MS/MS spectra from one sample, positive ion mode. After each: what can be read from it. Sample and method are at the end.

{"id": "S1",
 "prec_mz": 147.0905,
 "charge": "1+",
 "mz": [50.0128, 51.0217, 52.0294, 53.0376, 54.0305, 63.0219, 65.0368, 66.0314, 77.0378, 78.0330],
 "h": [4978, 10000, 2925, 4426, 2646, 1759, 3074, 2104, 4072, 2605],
 "annotation": ["", "C4H3+ loss of C5H8N2", "", "C4H5+ loss of C5H6N2", "", "C5H3+ loss of C4H8N2", "C5H5+ loss of C4H6N2", "", "C6H5+ loss of C3H6N2", "C5H4N+ loss of C4H7N"]}
[M+H]+ of C9H10N2; best candidate, uncertain: Dimethylbenzimidazole, Cc1cc2nc[nH]c2cc1C. Estimated probability 0.51. Observed at 42 s.
Ranked candidates for C9H10N2 [M+H]+: 0.51 Dimethylbenzimidazole, Cc1cc2nc[nH]c2cc1C; 0.06 1,3-Dimethylpyrrolo[1,2-a]pyrazine, Cc1cn2cccc2c(C)n1; 0.05 3,4-Dimethylpyrrolo[1,2-a]pyrazine, Cc1ncc2cccn2c1C; 0.38 something else

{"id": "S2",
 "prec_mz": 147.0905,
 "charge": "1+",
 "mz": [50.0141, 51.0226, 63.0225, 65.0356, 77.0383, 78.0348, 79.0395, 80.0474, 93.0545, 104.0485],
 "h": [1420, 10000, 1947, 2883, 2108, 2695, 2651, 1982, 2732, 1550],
 "annotation": ["", "C4H3+ loss of C5H8N2", "C5H3+ loss of C4H8N2", "", "C6H5+ loss of C3H6N2", "C5H4N+ loss of C4H7N", "", "", "", "C7H6N+ loss of C2H5N"]}
[M+H]+ of C9H10N2; best candidate, uncertain: Dimethylbenzimidazole, Cc1cc2nc[nH]c2cc1C. Estimated probability 0.50. Observed at 42 s.
Ranked candidates for C9H10N2 [M+H]+: 0.50 Dimethylbenzimidazole, Cc1cc2nc[nH]c2cc1C; 0.06 1,3-Dimethylpyrrolo[1,2-a]pyrazine, Cc1cn2cccc2c(C)n1; 0.05 3,4-Dimethylpyrrolo[1,2-a]pyrazine, Cc1ncc2cccn2c1C; 0.39 something else

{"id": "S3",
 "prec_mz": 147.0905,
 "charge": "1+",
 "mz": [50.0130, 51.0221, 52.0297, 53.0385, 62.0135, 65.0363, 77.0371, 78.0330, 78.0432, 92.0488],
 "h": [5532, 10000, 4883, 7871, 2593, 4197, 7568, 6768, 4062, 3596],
 "annotation": ["", "C4H3+ loss of C5H8N2", "", "C4H5+ loss of C5H6N2", "", "", "C6H5+ loss of C3H6N2", "C5H4N+ loss of C4H7N", "", "C6H6N+ loss of C3H5N"]}
Likely formula C9H10N2 ([M+H]+, ion C9H11N2+). Estimated probability 0.76. Observed at 43 s.
Ranked candidates for C9H10N2 [M+H]+: 0.48 Dimethylbenzimidazole, Cc1cc2nc[nH]c2cc1C; 0.06 1,3-Dimethylpyrrolo[1,2-a]pyrazine, Cc1cn2cccc2c(C)n1; 0.05 3,4-Dimethylpyrrolo[1,2-a]pyrazine, Cc1ncc2cccn2c1C; 0.41 something else

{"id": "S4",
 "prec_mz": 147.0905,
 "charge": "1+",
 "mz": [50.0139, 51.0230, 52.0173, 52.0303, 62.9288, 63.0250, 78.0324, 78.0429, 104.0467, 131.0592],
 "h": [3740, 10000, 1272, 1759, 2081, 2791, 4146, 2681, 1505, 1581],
 "annotation": ["", "C4H3+ loss of C5H8N2", "C3H2N+ loss of C6H9N", "", "", "", "C5H4N+ loss of C4H7N", "", "", "C8H7N2+ loss of CH4"]}
Likely formula C9H10N2 ([M+H]+, ion C9H11N2+). This scan alone may not settle the call. Estimated probability 0.77. Observed at 44 s.
Ranked candidates for C9H10N2 [M+H]+: 0.47 Dimethylbenzimidazole, Cc1cc2nc[nH]c2cc1C; 0.05 1,3-Dimethylpyrrolo[1,2-a]pyrazine, Cc1cn2cccc2c(C)n1; 0.04 3,4-Dimethylpyrrolo[1,2-a]pyrazine, Cc1ncc2cccn2c1C; 0.44 something else

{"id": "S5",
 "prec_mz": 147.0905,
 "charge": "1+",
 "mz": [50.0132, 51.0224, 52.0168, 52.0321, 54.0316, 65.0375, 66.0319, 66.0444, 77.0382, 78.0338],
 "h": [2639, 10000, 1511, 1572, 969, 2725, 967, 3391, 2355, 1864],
 "annotation": ["", "C4H3+ loss of C5H8N2", "C3H2N+ loss of C6H9N", "", "", "C5H5+ loss of C4H6N2", "", "", "C6H5+ loss of C3H6N2", "C5H4N+ loss of C4H7N"]}
[M+H]+ of C9H10N2; best candidate, uncertain: Dimethylbenzimidazole, Cc1cc2nc[nH]c2cc1C. Estimated probability 0.50. Observed at 45 s.
Ranked candidates for C9H10N2 [M+H]+: 0.50 Dimethylbenzimidazole, Cc1cc2nc[nH]c2cc1C; 0.06 1,3-Dimethylpyrrolo[1,2-a]pyrazine, Cc1cn2cccc2c(C)n1; 0.05 3,4-Dimethylpyrrolo[1,2-a]pyrazine, Cc1ncc2cccn2c1C; 0.39 something else

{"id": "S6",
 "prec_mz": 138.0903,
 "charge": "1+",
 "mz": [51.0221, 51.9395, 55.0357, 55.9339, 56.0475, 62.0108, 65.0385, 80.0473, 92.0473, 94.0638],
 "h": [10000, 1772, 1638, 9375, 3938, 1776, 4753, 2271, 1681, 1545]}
Likely formula C8H11NO ([M+H]+, ion C8H12NO+). Much of the strong signal is not assigned to this ion. Observed at 46 s.

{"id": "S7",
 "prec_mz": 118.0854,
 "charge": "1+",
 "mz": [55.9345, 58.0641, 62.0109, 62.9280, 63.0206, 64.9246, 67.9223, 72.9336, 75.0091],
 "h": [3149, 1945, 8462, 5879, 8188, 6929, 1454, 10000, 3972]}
The ion is C5H12NO2+. This scan alone may not settle the call. Much of the strong signal is not assigned to this ion. Observed at 46 s.

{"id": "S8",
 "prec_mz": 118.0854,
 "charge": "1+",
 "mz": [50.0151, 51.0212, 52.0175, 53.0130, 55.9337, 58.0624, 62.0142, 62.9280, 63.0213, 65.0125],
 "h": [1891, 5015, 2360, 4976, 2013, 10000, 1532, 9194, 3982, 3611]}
The ion is C5H12NO2+. This scan alone may not settle the call. Much of the strong signal is not assigned to this ion. Observed at 47 s.

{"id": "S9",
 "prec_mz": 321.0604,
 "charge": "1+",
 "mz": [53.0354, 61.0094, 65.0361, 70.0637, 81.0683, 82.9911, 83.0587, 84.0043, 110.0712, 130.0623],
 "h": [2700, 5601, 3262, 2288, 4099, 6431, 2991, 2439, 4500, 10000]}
Small ions: 70.0637 C4H8N+. Commonly read as 70.0637 (proline immonium), though other structures fit. No confident formula. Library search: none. Observed at 48 s.

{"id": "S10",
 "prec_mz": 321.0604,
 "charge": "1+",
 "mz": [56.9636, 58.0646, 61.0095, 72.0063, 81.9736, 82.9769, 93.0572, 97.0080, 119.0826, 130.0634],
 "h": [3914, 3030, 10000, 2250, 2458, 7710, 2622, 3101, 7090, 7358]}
Small ions: 72.0063 C2H2NO2+, 58.0646 C3H8N+. No confident formula. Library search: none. Observed at 49 s.

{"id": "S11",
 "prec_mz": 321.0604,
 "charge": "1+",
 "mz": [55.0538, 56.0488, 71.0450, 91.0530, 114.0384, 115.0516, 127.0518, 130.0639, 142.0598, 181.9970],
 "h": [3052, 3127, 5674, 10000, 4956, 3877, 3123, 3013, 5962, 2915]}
Small ions: 56.0488 C3H6N+, 55.0538 C4H7+. No confident formula. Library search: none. Observed at 50 s.

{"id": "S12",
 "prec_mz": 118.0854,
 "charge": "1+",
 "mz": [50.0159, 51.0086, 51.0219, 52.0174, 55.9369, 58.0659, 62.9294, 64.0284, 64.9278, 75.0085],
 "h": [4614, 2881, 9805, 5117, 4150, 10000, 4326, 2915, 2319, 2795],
 "annotation": ["", "", "C4H3+ loss of CH9NO2", "C3H2N+ loss of C2H10O2", "", "C3H8N+ loss of C2H4O2", "", "", "", ""]}
Tentative composition C5H12NO2+. Estimated probability 0.57. Observed at 52 s.

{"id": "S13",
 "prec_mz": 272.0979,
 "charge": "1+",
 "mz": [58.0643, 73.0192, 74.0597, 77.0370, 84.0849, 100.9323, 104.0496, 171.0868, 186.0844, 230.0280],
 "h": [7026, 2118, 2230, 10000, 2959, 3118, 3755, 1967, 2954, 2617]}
Small ions: 104.0496 C7H6N+, 74.0597 C3H8NO+, 58.0643 C3H8N+. No confident formula. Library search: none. Observed at 52 s.

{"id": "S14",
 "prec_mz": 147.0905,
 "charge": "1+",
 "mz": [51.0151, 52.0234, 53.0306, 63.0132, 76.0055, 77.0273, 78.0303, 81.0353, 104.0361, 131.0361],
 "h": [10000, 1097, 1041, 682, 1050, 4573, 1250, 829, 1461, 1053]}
The ion is C9H11N2+. This scan alone may not settle the call. Much of the strong signal is not assigned to this ion. Observed at 54 s.

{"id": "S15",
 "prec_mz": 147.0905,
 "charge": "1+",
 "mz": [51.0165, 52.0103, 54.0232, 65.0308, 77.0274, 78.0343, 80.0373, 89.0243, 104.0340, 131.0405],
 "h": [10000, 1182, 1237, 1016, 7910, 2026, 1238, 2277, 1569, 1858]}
Tentative composition C9H11N2+. Much of the strong signal is not assigned to this ion. Observed at 55 s.

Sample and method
Organism or sample type: Antarctic bacteria
Mass spectrometer: Agilent QTOF
Treatment: sodium nitroprusside (SNP)
Medium: YES
Dataset: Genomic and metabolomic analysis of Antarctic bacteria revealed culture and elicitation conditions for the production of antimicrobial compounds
